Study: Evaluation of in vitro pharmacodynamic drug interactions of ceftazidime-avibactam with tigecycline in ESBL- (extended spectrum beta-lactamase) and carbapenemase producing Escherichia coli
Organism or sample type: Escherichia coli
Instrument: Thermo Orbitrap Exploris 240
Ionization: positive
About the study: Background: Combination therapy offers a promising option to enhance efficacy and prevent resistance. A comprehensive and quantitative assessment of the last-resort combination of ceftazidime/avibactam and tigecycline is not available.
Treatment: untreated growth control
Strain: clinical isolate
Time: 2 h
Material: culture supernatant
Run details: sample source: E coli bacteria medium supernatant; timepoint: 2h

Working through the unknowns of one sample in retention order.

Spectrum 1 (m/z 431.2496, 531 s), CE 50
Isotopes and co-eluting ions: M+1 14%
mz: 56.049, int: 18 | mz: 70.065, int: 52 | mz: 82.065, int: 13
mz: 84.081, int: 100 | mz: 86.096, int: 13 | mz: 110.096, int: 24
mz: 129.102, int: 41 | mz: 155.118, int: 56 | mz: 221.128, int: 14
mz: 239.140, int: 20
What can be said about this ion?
Tentative composition C19H35N4O7+. Confidence 0.57.
Peaks:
  239.140 = C12H19N2O3+ (loss of C7H16N2O4)
  221.128 = C12H17N2O2+
  155.118 = C8H15N2O+
  129.102 = C6H13N2O+
  110.096 = C7H12N+
  86.096 = C5H12N+
  84.081 = C5H10N+
  82.065 = C5H8N+
  70.065 = C4H8N+
  56.049 = C3H6N+

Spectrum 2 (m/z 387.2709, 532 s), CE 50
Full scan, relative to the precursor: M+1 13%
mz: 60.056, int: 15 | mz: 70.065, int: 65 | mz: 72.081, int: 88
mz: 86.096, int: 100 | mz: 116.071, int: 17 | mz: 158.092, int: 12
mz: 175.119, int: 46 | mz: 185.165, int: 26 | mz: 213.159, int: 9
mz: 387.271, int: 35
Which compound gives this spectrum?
[M+H]+ of C17H34N6O4; a weak lead is VIR, CCC(C)C(NC(=O)C(N)C(C)C)C(=O)NC(CCCN=C(N)N)C(=O)O or something close to it. Class: Polypeptides. Confidence 0.52.
Structure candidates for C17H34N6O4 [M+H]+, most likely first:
  VIR, CCC(C)C(NC(=O)C(N)C(C)C)C(=O)NC(CCCN=C(N)N)C(=O)O (0.18)
  valylleucylarginine, CC(C)CC(NC(=O)C(N)C(C)C)C(=O)NC(CCCN=C(N)N)C(=O)O (0.10)
  something else (0.72)
Peaks:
  387.271 = precursor
  213.159 = C11H21N2O2+ (loss of C6H14N4O2)
  185.165 = C10H21N2O+
  175.119 = C6H15N4O2+
  158.092 = C6H12N3O2+
  116.071 = C5H10NO2+
  86.096 = C5H12N+
  72.081 = C4H10N+
  70.065 = C4H8N+

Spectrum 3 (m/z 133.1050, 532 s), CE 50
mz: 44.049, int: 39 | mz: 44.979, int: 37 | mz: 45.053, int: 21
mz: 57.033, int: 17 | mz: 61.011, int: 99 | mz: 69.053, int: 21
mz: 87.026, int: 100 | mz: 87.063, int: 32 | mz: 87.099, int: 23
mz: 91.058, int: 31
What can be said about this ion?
Composition C6H14NO2+; not identified further. The selected precursor is its M+1 isotope peak. The spectrum may be mixed.

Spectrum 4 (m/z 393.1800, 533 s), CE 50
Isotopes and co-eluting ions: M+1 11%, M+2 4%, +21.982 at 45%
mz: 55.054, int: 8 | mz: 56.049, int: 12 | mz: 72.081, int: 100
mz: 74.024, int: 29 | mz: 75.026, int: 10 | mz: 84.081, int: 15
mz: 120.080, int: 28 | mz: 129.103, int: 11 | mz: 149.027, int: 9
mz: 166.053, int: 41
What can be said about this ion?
Tentative composition C15H29N4O6S+. Confidence 0.85.
Peaks:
  166.053 = C5H12NO3S+
  149.027 = C5H9O3S+
  129.103 = C6H13N2O+
  120.080 = C8H10N+
  84.081 = C5H10N+
  74.024 = C2H4NO2+
  72.081 = C4H10N+
  56.049 = C3H6N+
  55.054 = C4H7+

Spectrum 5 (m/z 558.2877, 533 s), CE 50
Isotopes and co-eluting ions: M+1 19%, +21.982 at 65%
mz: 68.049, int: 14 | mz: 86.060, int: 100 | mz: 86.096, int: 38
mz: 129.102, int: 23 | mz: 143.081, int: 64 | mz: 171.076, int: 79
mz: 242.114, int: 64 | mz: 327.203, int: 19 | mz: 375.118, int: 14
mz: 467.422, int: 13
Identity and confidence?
Tentative composition C23H40N7O9+. Confidence 0.61.
Peaks:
  327.203 = C15H27N4O4+
  171.076 = C7H11N2O3+
  143.081 = C6H11N2O2+
  129.102 = C6H13N2O+
  86.096 = C5H12N+
  86.060 = C4H8NO+
  68.049 = C4H6N+

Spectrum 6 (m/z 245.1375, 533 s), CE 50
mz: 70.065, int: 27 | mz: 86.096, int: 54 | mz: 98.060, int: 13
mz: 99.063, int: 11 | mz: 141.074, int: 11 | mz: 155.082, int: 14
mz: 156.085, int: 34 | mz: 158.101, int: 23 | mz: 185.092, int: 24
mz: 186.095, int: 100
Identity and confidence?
Probably not a sample metabolite as such: magnesium adduct ion, MgC12H19N3O+. Confidence 0.66. The spectrum may be mixed.

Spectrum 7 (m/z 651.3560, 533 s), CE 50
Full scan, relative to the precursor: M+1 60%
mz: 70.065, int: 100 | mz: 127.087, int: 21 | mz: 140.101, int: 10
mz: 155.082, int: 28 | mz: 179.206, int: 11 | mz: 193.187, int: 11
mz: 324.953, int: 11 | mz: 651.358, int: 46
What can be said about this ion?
Low-mass fragments fit 155.082 C7H11N2O2+, 127.087 C6H11N2O+, 70.065 C4H8N+. Possible markers: 70.065 (proline immonium).

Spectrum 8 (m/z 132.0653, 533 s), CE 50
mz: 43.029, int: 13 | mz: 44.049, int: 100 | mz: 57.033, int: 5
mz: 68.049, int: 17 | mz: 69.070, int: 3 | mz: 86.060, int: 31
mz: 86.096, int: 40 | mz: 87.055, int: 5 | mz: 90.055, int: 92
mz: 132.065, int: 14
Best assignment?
[M+H]+ of C5H9NO3; best candidate, uncertain: 4-hydroxyproline, O=C(O)C1CC(O)CN1. Class: Carboxylic acids and derivatives. This scan alone may not settle the call. Confidence 0.52. The spectrum may be mixed.
Structure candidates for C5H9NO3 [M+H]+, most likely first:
  4-hydroxyproline, O=C(O)C1CC(O)CN1 (0.52)
  something else (0.48)
Peaks:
  132.065 = precursor
  90.055 = C3H8NO2+ (loss of C2H2O)
  86.060 = C4H8NO+ (loss of CH2O2)
  68.049 = C4H6N+ (loss of CH2O2 + H2O)
  57.033 = C3H5O+ (loss of C2H5NO2)
  44.049 = C2H6N+ (loss of C3H4O3)

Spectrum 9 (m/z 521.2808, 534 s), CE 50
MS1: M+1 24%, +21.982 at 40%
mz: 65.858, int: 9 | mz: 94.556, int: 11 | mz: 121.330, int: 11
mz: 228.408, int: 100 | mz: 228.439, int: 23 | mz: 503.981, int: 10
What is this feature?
Tentative composition C22H41N4O10+. Another ion of the same compound would help confirm this. Some main peaks are unassigned, so the spectrum may be mixed.

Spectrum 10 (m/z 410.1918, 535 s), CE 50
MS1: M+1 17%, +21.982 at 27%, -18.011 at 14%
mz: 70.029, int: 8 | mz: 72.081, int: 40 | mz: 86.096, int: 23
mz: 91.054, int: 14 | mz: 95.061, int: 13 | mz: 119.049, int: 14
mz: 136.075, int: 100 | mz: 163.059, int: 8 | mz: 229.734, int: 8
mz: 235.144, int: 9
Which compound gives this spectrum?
[M+H]+ of C19H27N3O7; a weak lead is Tyr-Leu-Asp, CC(C)CC(NC(=O)C(N)Cc1ccc(O)cc1)C(=O)NC(CC(=O)O)C(=O)O or something close to it. Confidence 0.51.
Peaks:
  235.144 = C13H19N2O2+ (loss of C6H9NO5)
  136.075 = C8H10NO+
  119.049 = C8H7O+
  95.061 = C5H7N2+
  91.054 = C7H7+
  86.096 = C5H12N+
  72.081 = C4H10N+
  70.029 = C3H4NO+

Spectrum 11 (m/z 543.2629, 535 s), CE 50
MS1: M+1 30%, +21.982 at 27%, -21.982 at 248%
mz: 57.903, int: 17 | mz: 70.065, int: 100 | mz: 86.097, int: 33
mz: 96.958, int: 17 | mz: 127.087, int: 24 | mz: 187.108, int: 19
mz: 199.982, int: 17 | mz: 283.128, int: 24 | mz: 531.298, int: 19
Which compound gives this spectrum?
[2M+Na]+ of C11H20N2O5; probably Leu-Glu, CC(C)CC(N)C(=O)NC(CCC(=O)O)C(=O)O or a near isomer. Class: Carboxylic acids and derivatives. Another ion of the same compound would help confirm this. Confidence 0.81.
Peaks:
  283.128 = C13H19N2O5+
  187.108 = C8H15N2O3+
  127.087 = C6H11N2O+
  86.097 = C5H12N+
  70.065 = C4H8N+

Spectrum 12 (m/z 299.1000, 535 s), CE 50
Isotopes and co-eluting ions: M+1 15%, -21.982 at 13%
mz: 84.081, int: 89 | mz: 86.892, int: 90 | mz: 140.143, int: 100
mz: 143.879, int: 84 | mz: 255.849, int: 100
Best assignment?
Composition C11H20KN2O5+; not identified further. Another ion of the same compound would help confirm this. Some main peaks are unassigned, so the spectrum may be mixed.

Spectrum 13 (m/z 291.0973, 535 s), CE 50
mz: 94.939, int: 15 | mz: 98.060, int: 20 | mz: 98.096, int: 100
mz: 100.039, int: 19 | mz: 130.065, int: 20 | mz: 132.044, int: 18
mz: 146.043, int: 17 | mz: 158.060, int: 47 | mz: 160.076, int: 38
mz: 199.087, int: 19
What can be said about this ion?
Likely formula C14H14N2O5 ([M+H]+, ion C14H15N2O5+). Class: Carboxylic acids and derivatives. Confidence 0.88.
Peaks:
  199.087 = C12H11N2O+ (loss of C2H4O4)
  160.076 = C10H10NO+ (loss of C4H5NO4)
  158.060 = C10H8NO+ (loss of C4H7NO4)
  132.044 = C8H6NO+ (loss of C6H9NO4)
  130.065 = C9H8N+ (loss of C5H7NO5)
  100.039 = C4H6NO2+ (loss of C10H9NO3)
  98.060 = C5H8NO+ (loss of C9H7NO4)

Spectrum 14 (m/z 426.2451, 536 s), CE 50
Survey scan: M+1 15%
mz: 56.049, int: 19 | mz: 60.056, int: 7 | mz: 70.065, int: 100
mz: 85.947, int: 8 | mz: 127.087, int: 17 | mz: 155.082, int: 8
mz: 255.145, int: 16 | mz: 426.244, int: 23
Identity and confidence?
Tentative composition C18H32N7O5+. Confidence 0.61.
Structure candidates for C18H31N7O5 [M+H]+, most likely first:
  NCC(=O)N1CCCC1C(=O)NC(CCCN=C(N)N)C(=O)N1CCCC1C(=O)O (0.07)
  N=C(N)NCCCC(NC(=O)C1CCCN1C(=O)C1CCCN1C(=O)CN)C(=O)O (in silico) (0.06)
  something else (0.87)
Peaks:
  426.244 = precursor
  255.145 = C11H19N4O3+ (loss of C7H13N3O2)
  127.087 = C6H11N2O+
  70.065 = C4H8N+
  56.049 = C3H6N+

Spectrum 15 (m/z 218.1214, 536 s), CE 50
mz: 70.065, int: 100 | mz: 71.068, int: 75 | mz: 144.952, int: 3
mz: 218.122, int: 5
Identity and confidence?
Likely formula C9H16N2O4 ([M+H]+, ion C9H17N2O4+). Class: Carboxylic acids and derivatives. The selected precursor is its M+1 isotope peak. Confidence 0.93.
